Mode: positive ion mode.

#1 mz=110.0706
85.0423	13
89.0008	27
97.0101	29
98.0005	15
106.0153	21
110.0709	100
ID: The ion is C5H8N3+. This scan alone may not settle the call. Elutes at 592 s.

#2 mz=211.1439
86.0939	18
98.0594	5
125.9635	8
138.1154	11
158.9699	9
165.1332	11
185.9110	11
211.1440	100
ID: Ion C11H19N2O2+, likely [M+H]+ of C11H18N2O2; structure open. Elutes at 396 s.

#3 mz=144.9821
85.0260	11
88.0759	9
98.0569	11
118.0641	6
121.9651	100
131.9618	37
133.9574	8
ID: Ion formula probably C5H2N2NaS+. This scan alone may not settle the call. Much of the strong signal is not assigned to this ion. Elutes at 524 s.

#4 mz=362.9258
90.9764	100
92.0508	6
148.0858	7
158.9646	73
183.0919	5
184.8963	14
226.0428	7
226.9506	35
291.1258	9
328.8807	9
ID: Likely inorganic or metal-containing ion. Elutes at 601 s.

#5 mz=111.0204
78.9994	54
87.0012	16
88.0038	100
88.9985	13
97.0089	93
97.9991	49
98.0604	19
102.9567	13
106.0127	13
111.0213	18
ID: Ion formula probably C2H8O3P+. This scan alone may not settle the call. Much of the strong signal is not assigned to this ion. Elutes at 529 s.

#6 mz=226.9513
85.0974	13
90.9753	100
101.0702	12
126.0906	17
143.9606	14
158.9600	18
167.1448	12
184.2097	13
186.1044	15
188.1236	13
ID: Likely salt cluster ion: C3HO4F3Na3+. This scan alone may not settle the call. Elutes at 595 s.

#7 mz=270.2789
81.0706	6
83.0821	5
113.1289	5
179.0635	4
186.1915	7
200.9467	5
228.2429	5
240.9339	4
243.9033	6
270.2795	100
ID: Ion formula probably C17H36NO+. Elutes at 443 s.

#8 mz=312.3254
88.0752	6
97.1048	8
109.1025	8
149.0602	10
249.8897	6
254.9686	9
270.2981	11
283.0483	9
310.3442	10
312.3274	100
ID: The ion is C20H42NO+. This scan alone may not settle the call. Elutes at 440 s.

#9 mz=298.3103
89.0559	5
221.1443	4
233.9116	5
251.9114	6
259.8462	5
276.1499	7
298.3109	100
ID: The ion is C19H40NO+. Elutes at 456 s.

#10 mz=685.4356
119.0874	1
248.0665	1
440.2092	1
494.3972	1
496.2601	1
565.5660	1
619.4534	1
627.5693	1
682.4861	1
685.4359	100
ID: Ion formula probably C42H63NaO4P+. This scan alone may not settle the call. Elutes at 574 s.

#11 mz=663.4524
327.0789	44
383.1406	46	C22H24O4P+
439.2038	100	C26H32O4P+
440.2042	18
495.2692	75
496.2775	18
551.3311	37	C34H48O4P+ (loss of C8H16)
607.3931	81	C38H56O4P+ (loss of C4H8)
608.3934	34	C38H57O4P+•
663.4514	93	C42H64O4P+ precursor
ID: Likely Tris(2,4-di-tert-butylphenyl)phosphate, CC(C)(C)c1ccc(OP(=O)(Oc2ccc(C(C)(C)C)cc2C(C)(C)C)Oc2ccc(C(C)(C)C)cc2C(C)(C)C)c(C(C)(C)C)c1 (C42H63O4P, [M+H]+). Likely class: Organic phosphoric acids and derivatives. Elutes at 575 s.
Structure candidates for C42H63O4P [M+H]+, most likely first: Tris(2,4-di-tert-butylphenyl)phosphate, CC(C)(C)c1ccc(OP(=O)(Oc2ccc(C(C)(C)C)cc2C(C)(C)C)Oc2ccc(C(C)(C)C)cc2C(C)(C)C)c(C(C)(C)C)c1: 77%; not listed: 23%

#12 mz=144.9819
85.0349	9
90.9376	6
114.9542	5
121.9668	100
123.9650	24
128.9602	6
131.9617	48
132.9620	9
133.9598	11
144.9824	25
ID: Likely inorganic or metal-containing ion. Elutes at 550 s.

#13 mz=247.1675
107.9622	5
120.0828	6
124.0871	100	C6H10N3+ (loss of C6H9N3)
124.9660	6
125.0906	11
148.0898	12
189.1194	6
206.1377	6
207.1253	5
247.1660	8	C12H19N6+ precursor
ID: Ion formula probably C12H19N6+. This scan alone may not settle the call. Elutes at 599 s.

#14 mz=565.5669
281.2960	30	C18H37N2+
282.2792	97	C18H36NO+
283.2846	19
299.3069	53	C18H39N2O+
309.3275	31	C20H41N2+
310.3121	100
311.3141	23
327.3369	61	C20H43N2O+
328.3402	11
565.5662	90	C36H73N2O2+ precursor
ID: The ion is C36H73N2O2+. Likely class: Fatty Acyls. Elutes at 573 s.

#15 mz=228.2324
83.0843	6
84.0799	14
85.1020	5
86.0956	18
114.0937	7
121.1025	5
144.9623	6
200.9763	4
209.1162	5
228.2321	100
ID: Ion C14H30NO+, likely [M+H]+ of C14H29NO; structure open. Elutes at 375 s.

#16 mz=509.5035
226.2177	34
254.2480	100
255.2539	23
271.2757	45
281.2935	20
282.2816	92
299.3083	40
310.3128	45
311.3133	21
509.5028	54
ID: Ion formula probably C32H65N2O2+. This scan alone may not settle the call. Elutes at 560 s.

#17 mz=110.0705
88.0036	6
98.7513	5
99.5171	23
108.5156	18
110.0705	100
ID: The ion is C5H8N3+. This scan alone may not settle the call. Elutes at 594 s.

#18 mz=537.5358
280.8856	2
281.2953	30	C18H37N2+
282.2794	100	C18H36NO+
283.2866	18
284.2823	2
299.3069	67	C18H39N2O+
300.3068	9
301.3140	3
365.1651	2
537.5361	37	C34H69N2O2+ precursor
ID: Tentatively N-[2-(hexadecanoylamino)ethyl]hexadecanamide, CCCCCCCCCCCCCCCC(=O)NCCNC(=O)CCCCCCCCCCCCCCC or a related isomer (C34H68N2O2, [M+H]+). Likely class: Fatty Acyls. Elutes at 447 s.
Structure candidates for C34H68N2O2 [M+H]+, most likely first: N-[2-(hexadecanoylamino)ethyl]hexadecanamide, CCCCCCCCCCCCCCCC(=O)NCCNC(=O)CCCCCCCCCCCCCCC: 66%; not listed: 34%

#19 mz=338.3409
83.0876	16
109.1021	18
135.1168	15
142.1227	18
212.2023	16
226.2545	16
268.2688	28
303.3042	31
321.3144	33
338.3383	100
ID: Likely the lipid FA 22:1 amide (C22H43NO, [M+H]+). Elutes at 465 s.

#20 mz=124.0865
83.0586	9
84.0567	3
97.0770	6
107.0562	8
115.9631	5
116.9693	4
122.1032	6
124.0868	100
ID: The ion is C6H10N3+. This scan alone may not settle the call. Elutes at 463 s.

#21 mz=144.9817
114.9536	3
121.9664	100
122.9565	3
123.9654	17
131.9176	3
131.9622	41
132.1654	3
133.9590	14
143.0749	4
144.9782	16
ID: Likely inorganic or metal-containing ion. Elutes at 584 s.

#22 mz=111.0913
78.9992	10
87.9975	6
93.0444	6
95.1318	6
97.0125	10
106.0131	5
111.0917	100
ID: The ion is C6H11N2+. This scan alone may not settle the call. Elutes at 599 s.

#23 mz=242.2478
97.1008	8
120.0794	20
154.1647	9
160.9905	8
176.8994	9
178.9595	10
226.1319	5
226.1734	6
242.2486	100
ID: Ion formula probably C15H32NO+. Elutes at 398 s.

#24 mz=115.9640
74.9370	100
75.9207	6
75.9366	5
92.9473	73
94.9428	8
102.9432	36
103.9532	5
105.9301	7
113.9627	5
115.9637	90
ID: Likely inorganic or metal-containing ion. Elutes at 602 s.

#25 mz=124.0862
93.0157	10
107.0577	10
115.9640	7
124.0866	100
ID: The ion is C6H10N3+. This scan alone may not settle the call. Elutes at 425 s.

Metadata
Species named by the depositors: Homo sapiens
Instrument: maXis
Strain: Collinsella sp. 4 8 47FAA
Material: culture supernatant
Setting: anaerobic
Extract: SPE, 100% methanol elution
Method: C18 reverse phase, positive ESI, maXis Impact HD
Medium: brain heart infusion broth
Project: HMP cultures full set
Tags: bacteria, cultures, gut
